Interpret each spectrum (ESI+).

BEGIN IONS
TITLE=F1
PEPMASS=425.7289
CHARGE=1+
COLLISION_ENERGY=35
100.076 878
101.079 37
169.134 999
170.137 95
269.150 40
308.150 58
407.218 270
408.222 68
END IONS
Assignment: Small ions: 169.134 C9H17N2O+, 100.076 C5H10NO+. RT = 5.1 min

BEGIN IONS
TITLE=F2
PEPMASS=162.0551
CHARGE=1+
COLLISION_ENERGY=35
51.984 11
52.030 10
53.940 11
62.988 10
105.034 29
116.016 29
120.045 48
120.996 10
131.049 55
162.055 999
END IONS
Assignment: The ion is C9H8NO2+. May be an in-source fragment. RT = 5.0 min

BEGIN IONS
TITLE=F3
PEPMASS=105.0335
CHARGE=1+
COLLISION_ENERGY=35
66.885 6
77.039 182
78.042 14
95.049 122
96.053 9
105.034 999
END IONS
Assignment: The ion is C7H5O+. This scan alone may not settle the call. Estimated probability 0.95. RT = 5.0 min.
Annotated peaks: 77.039 C6H5+ loss of CO; 105.034 C7H5O+ (precursor)

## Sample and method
Instrument: Thermo Orbitrap Exploris 480
Run type: pooled QC
Run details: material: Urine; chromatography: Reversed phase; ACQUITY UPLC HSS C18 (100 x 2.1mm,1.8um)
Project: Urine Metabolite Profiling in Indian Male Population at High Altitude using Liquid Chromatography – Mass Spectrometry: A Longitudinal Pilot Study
